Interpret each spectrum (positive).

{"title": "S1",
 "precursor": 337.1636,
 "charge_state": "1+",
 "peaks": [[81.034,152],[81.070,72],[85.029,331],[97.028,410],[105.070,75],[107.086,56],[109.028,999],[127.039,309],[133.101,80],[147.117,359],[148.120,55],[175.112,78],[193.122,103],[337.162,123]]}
Ion formula probably C18H25O6+. RT = 2.7 min.
Fragment ions: 81.034 C5H5O+ | 81.070 C6H9+ | 85.029 C4H5O2+ | 97.028 C5H5O2+ | 105.070 C8H9+ | 107.086 C8H11+ | 109.028 C6H5O2+ | 127.039 C6H7O3+ | 133.101 C10H13+ | 147.117 C11H15+ | 175.112 C12H15O+ | 193.122 C12H17O2+ | 337.162 C18H25O6+ (precursor)

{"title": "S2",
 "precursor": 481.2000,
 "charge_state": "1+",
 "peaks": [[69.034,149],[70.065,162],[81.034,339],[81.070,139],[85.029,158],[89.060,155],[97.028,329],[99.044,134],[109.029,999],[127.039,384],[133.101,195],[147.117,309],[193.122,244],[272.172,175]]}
Fragments with one fitting formula: 147.117 C11H15+, 133.101 C10H13+, 89.060 C4H9O2+, 85.029 C4H5O2+, 81.070 C6H9+, 81.034 C5H5O+, 70.065 C4H8N+, 69.034 C4H5O+. RT = 2.7 min

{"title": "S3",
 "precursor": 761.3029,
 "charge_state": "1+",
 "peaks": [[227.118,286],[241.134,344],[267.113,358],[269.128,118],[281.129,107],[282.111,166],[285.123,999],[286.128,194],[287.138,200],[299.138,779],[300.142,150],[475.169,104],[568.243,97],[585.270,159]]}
C39H45N4O12+; most likely C39H44N4O12 as [M+H]+. No structure assigned. Class: Tetrapyrroles and derivatives. RT = 2.7 min.
Fragment ions: 227.118 C14H15N2O+ | 241.134 C15H17N2O+ | 267.113 C16H15N2O2+ | 269.128 C16H17N2O2+ | 281.129 C17H17N2O2+ | 285.123 C16H17N2O3+ | 287.138 C16H19N2O3+ | 299.138 C17H19N2O3+
Possible structures for C39H44N4O12 [M+H]+ (probability): mono(glucosyluronic acid)bilirubin, C=CC1=C(C)C(=Cc2[nH]c(Cc3[nH]c(C=C4NC(=O)C(C)=C4C=C)c(C)c3CCC(=O)OC3OC(C(=O)O)C(O)C(O)C3O)c(CCC(=O)O)c2C)NC1=O 23% | Bilirubin glucuronide, C=CC1=C(C)C(=Cc2[nH]c(Cc3[nH]c(C=C4NC(=O)C(C)=C4C=C)c(C)c3CCC(=O)O)c(CCC(=O)OC3OC(C(=O)O)C(O)C(O)C3O)c2C)NC1=O 23% | C=CC1=C(C)C(=Cc2[nH]c(Cc3[nH]c(C=C4NC(=O)C(C)=C4C=C)c(C)c3CCC(=O)OC3C(O)C(O)OC(C(=O)O)C3O)c(CCC(=O)O)c2C)NC1=O 3% | C=CC1=C(C)C(=O)NC1=Cc1[nH]c(Cc2[nH]c(C=C3N=C(OC(=O)C4OC(O)C(O)C(O)C4O)C(C=C)=C3C)c(C)c2CCC(=O)O)c(CCC(=O)O)c1C 3% | other 48%

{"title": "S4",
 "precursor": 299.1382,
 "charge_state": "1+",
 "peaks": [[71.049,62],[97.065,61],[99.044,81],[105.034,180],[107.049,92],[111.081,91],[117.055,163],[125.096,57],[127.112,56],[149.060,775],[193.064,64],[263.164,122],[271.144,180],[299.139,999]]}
Ion formula probably C17H19N2O3+. A better scan would help confirm this. RT = 2.8 min.
Fragment ions: 71.049 C4H7O+ | 97.065 C6H9O+ | 99.044 C5H7O2+ | 105.034 C7H5O+ | 107.049 C7H7O+ | 111.081 C7H11O+ | 117.055 C5H9O3+ | 125.096 C8H13O+ | 149.060 C9H9O2+ | 193.064 C14H9O+ | 271.144 C16H19N2O2+ | 299.139 C17H19N2O3+ (precursor)

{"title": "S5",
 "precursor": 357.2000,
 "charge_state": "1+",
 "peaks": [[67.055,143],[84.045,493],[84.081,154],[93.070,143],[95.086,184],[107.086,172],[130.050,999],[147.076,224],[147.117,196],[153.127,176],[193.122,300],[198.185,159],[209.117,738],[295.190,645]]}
Fragments with one fitting formula: 147.117 C11H15+, 147.076 C5H11N2O3+, 130.050 C5H8NO3+, 107.086 C8H11+, 95.086 C7H11+, 93.070 C7H9+, 84.081 C5H10N+, 84.045 C4H6NO+, 67.055 C5H7+. RT = 2.8 min

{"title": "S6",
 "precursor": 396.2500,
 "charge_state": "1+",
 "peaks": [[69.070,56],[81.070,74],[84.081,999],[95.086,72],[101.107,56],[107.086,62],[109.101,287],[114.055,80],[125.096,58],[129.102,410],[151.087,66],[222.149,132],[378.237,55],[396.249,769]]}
C20H34N3O5+; most likely C20H33N3O5 as [M+H]+. No structure assigned. Class: Carboxylic acids and derivatives. RT = 2.8 min.
Fragment ions: 69.070 C5H9+ | 81.070 C6H9+ | 84.081 C5H10N+ | 95.086 C7H11+ | 101.107 C5H13N2+ | 107.086 C8H11+ | 109.101 C8H13+ | 114.055 C5H8NO2+ | 125.096 C8H13O+ | 129.102 C6H13N2O+ | 151.087 C8H11N2O+ | 222.149 C13H20NO2+ | 378.237 C20H32N3O4+ | 396.249 C20H34N3O5+ (precursor)

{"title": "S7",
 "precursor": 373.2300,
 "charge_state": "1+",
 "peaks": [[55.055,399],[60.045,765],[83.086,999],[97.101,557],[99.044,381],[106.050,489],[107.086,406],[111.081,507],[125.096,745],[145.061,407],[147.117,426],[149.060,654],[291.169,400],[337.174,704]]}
Fragments with one fitting formula: 147.117 C11H15+, 145.061 C5H9N2O3+, 107.086 C8H11+, 106.050 C3H8NO3+, 97.101 C7H13+, 83.086 C6H11+, 60.045 C2H6NO+, 55.055 C4H7+. RT = 2.8 min

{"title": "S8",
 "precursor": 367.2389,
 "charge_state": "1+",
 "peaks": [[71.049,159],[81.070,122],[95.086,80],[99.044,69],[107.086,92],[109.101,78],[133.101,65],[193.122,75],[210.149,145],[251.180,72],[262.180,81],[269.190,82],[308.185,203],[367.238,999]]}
Fragments with one fitting formula: 133.101 C10H13+, 109.101 C8H13+, 107.086 C8H11+, 95.086 C7H11+, 81.070 C6H9+, 71.049 C4H7O+. RT = 2.8 min

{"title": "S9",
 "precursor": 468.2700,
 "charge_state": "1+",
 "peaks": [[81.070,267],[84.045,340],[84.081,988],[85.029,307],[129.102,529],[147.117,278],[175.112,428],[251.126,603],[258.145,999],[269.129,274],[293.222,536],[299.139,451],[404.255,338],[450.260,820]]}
Losses from the precursor: H2O to 450.260, CH2O2 + H2O to 404.255. Candidate ion formulas, none certain: C23H38N3O7+ 0.63. Top candidate: [M+H]+ of C23H37N3O7. Under C23H38N3O7+: fragment formulas: 450.260 C23H36N3O6+, 404.255 C22H34N3O4+, 293.222 C17H29N2O2+, 258.145 C11H20N3O4+, 175.112 C12H15O+, 147.117 C11H15+, 129.102 C6H13N2O+, 85.029 C4H5O2+, 84.081 C5H10N+, 84.045 C4H6NO+, 81.070 C6H9+. RT = 2.9 min

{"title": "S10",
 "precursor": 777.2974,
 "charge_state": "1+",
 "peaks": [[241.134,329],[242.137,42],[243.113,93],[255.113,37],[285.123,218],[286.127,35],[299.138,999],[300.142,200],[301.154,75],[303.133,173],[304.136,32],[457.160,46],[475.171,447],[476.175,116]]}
C39H45N4O13+; most likely C39H44N4O13 as [M+H]+. No structure assigned. Class: Tetrapyrroles and derivatives. RT = 2.9 min.
Fragment ions: 241.134 C15H17N2O+ | 243.113 C14H15N2O2+ | 285.123 C16H17N2O3+ | 299.138 C17H19N2O3+ | 301.154 C17H21N2O3+ | 303.133 C16H19N2O4+ | 457.160 C23H25N2O8+ | 475.171 C23H27N2O9+

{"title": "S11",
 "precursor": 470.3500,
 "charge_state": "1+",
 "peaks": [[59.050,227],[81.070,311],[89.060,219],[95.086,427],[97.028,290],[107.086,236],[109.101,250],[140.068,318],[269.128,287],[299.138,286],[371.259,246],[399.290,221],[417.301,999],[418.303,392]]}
Fragments with one fitting formula: 109.101 C8H13+, 107.086 C8H11+, 95.086 C7H11+, 89.060 C4H9O2+, 81.070 C6H9+, 59.050 C3H7O+. RT = 2.9 min

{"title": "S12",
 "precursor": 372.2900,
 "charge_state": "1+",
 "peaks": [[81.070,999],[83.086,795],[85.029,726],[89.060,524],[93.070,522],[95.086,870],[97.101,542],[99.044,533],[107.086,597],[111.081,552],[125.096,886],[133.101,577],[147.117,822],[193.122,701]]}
Ion formula probably C24H38NO2+. RT = 3.0 min.
Fragment ions: 81.070 C6H9+ | 83.086 C6H11+ | 85.029 C4H5O2+ | 93.070 C7H9+ | 95.086 C7H11+ | 97.101 C7H13+ | 99.044 C5H7O2+ | 107.086 C8H11+ | 111.081 C7H11O+ | 125.096 C8H13O+ | 133.101 C10H13+ | 147.117 C11H15+ | 193.122 C12H17O2+

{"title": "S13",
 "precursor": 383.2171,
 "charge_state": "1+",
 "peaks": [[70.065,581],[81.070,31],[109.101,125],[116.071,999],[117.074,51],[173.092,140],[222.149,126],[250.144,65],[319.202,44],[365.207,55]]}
Ion formula probably C19H31N2O6+. Class: Carboxylic acids and derivatives. RT = 3.0 min.
Fragment ions: 70.065 C4H8N+ | 109.101 C8H13+ | 116.071 C5H10NO2+ | 173.092 C7H13N2O3+ | 222.149 C13H20NO2+ | 250.144 C14H20NO3+ | 319.202 C18H27N2O3+ | 365.207 C19H29N2O5+

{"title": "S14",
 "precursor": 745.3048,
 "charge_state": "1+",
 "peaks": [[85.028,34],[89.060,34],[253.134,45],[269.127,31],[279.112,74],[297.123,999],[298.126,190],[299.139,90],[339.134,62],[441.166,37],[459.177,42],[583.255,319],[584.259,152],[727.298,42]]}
Ion formula probably C39H45N4O11+. RT = 3.0 min.
Fragment ions: 253.134 C16H17N2O+ | 279.112 C17H15N2O2+ | 297.123 C17H17N2O3+ | 299.139 C17H19N2O3+ | 339.134 C19H19N2O4+ | 459.177 C23H27N2O8+ | 727.298 C39H43N4O10+

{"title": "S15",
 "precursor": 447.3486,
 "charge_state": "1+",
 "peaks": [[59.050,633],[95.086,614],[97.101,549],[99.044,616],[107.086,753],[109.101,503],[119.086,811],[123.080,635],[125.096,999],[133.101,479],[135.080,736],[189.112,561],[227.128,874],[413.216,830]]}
Fragments with one fitting formula: 133.101 C10H13+, 119.086 C9H11+, 109.101 C8H13+, 107.086 C8H11+, 97.101 C7H13+, 95.086 C7H11+, 59.050 C3H7O+. RT = 3.0 min

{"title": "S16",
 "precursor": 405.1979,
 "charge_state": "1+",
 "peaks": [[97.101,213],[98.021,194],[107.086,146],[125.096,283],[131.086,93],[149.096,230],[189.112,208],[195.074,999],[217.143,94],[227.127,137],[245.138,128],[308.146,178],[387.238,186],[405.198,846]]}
Fragments with one fitting formula: 131.086 C10H11+, 107.086 C8H11+, 97.101 C7H13+. RT = 3.0 min

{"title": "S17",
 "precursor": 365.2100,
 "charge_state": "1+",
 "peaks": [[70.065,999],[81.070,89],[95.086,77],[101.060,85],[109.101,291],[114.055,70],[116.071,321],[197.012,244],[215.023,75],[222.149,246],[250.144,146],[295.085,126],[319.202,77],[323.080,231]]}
C19H29N2O5+; most likely C19H28N2O5 as [M+H]+. No structure assigned. RT = 3.0 min.
Fragment ions: 70.065 C4H8N+ | 81.070 C6H9+ | 95.086 C7H11+ | 101.060 C5H9O2+ | 109.101 C8H13+ | 114.055 C5H8NO2+ | 116.071 C5H10NO2+ | 222.149 C13H20NO2+ | 250.144 C14H20NO3+ | 319.202 C18H27N2O3+

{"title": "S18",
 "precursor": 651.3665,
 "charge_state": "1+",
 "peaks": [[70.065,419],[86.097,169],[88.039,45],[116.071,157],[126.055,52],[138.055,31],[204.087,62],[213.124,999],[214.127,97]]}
Fragments with one fitting formula: 116.071 C5H10NO2+, 86.097 C5H12N+, 70.065 C4H8N+. RT = 3.2 min

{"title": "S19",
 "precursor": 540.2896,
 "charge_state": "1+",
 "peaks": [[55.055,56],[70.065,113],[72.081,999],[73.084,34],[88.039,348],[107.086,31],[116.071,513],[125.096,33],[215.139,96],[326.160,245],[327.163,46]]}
Fragments with one fitting formula: 116.071 C5H10NO2+, 88.039 C3H6NO2+, 72.081 C4H10N+, 70.065 C4H8N+, 55.055 C4H7+. RT = 3.2 min

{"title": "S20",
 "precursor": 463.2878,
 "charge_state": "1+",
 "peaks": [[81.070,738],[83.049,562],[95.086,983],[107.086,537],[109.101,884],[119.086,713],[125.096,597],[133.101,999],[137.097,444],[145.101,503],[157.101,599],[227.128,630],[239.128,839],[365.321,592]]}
Candidate ion formulas, none certain: C27H43O4S+ 0.51; C23H43O9+ 0.08. Under C27H43O4S+: peaks explained: 365.321 C27H41+, 239.128 C13H19O4+, 227.128 C12H19O4+, 157.101 C12H13+, 145.101 C11H13+, 137.097 C9H13O+, 133.101 C10H13+, 125.096 C8H13O+, 119.086 C9H11+, 109.101 C8H13+, 107.086 C8H11+, 95.086 C7H11+, 83.049 C5H7O+, 81.070 C6H9+. RT = 3.2 min

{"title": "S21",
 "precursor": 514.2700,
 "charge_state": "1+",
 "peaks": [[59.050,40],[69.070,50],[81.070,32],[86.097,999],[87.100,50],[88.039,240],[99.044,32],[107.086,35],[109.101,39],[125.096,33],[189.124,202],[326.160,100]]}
Fragments with one fitting formula: 88.039 C3H6NO2+, 86.097 C5H12N+, 69.070 C5H9+. Candidate ion formulas, none certain: C31H36N3O4+ 0.11. RT = 3.2 min

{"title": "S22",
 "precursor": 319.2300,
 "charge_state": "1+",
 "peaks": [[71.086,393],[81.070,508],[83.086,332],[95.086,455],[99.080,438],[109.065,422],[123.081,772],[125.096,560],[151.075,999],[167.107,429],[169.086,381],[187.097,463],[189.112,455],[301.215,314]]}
Fragments with one fitting formula: 95.086 C7H11+, 83.086 C6H11+, 81.070 C6H9+, 71.086 C5H11+. Candidate ion formulas, none certain: C17H35O3S+ 0.13. RT = 3.2 min

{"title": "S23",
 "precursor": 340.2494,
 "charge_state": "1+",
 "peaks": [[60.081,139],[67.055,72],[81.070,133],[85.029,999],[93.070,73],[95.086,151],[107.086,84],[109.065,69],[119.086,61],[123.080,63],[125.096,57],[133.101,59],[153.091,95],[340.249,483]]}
Likely the lipid CAR 12:2 (C19H33NO4, [M+H]+). RT = 3.2 min.
Fragment ions: 60.081 C3H10N+ | 67.055 C5H7+ | 81.070 C6H9+ | 85.029 C4H5O2+ | 93.070 C7H9+ | 95.086 C7H11+ | 107.086 C8H11+ | 109.065 C7H9O+ | 119.086 C9H11+ | 123.080 C8H11O+ | 125.096 C8H13O+ | 133.101 C10H13+ | 153.091 C9H13O2+ | 340.249 C19H34NO4+ (precursor)

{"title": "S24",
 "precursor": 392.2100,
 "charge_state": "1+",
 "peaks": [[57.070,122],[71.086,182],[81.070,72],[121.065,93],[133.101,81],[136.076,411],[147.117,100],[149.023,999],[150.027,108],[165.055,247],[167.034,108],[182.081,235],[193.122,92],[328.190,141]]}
Candidate ion formulas, none certain: C18H34NO6S+ 0.51. Top candidate: [M+H]+ of C18H33NO6S. Under C18H34NO6S+: fragment formulas: 193.122 C12H17O2+, 182.081 C9H12NO3+, 167.034 C8H7O4+, 165.055 C9H9O3+, 149.023 C8H5O3+, 147.117 C11H15+, 136.076 C8H10NO+, 133.101 C10H13+, 121.065 C8H9O+, 81.070 C6H9+, 71.086 C5H11+, 57.070 C4H9+. RT = 3.2 min

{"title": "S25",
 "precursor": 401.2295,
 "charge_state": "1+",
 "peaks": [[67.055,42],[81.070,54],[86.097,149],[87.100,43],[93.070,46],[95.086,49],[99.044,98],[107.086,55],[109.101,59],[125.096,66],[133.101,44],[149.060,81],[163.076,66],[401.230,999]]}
Fragments with one fitting formula: 133.101 C10H13+, 109.101 C8H13+, 107.086 C8H11+, 95.086 C7H11+, 93.070 C7H9+, 86.097 C5H12N+, 81.070 C6H9+, 67.055 C5H7+. Candidate ion formulas, none certain: C19H33N2O7+ 0.12. RT = 3.3 min

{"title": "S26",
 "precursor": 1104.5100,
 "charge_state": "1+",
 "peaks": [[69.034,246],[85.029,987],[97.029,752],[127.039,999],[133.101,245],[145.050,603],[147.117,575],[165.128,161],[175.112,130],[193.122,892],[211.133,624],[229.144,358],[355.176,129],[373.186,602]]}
Fragments with one fitting formula: 165.128 C11H17O+, 147.117 C11H15+, 133.101 C10H13+, 85.029 C4H5O2+, 69.034 C4H5O+. RT = 3.3 min

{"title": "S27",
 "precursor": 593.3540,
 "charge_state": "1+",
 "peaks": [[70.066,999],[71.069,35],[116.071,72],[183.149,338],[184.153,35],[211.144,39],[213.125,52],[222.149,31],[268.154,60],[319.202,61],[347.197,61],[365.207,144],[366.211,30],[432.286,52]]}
C30H49N4O8+; most likely C30H48N4O8 as [M+H]+. No structure assigned. RT = 3.3 min.
Fragment ions: 70.066 C4H8N+ | 116.071 C5H10NO2+ | 183.149 C10H19N2O+ | 213.125 C10H17N2O3+ | 268.154 C14H22NO4+ | 319.202 C18H27N2O3+ | 347.197 C19H27N2O4+ | 365.207 C19H29N2O5+ | 432.286 C24H38N3O4+

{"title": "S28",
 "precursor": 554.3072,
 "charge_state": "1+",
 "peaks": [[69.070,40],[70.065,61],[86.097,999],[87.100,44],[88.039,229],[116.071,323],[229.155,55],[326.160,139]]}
Fragments with one fitting formula: 116.071 C5H10NO2+, 88.039 C3H6NO2+, 86.097 C5H12N+, 70.065 C4H8N+. Candidate ion formulas, none certain: C27H44N3O9+ 0.12. RT = 3.3 min

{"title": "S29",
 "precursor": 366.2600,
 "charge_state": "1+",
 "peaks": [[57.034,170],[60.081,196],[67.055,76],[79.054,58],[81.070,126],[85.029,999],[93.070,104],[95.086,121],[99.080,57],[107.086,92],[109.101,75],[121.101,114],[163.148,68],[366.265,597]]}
Fragments with one fitting formula: 163.148 C12H19+, 121.101 C9H13+, 109.101 C8H13+, 107.086 C8H11+, 95.086 C7H11+, 93.070 C7H9+, 85.029 C4H5O2+, 81.070 C6H9+, 79.054 C6H7+, 67.055 C5H7+, 60.081 C3H10N+, 57.034 C3H5O+. Candidate ion formulas, none certain: C16H36N3O6+ 0.20. RT = 3.3 min

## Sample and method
Species: Homo sapiens
Instrument: Q Exactive
Study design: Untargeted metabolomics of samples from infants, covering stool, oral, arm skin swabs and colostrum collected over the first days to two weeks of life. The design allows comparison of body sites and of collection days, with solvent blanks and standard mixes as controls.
Time: day 14
Extract: ethanol-water (9:1)
Material: feces
Method: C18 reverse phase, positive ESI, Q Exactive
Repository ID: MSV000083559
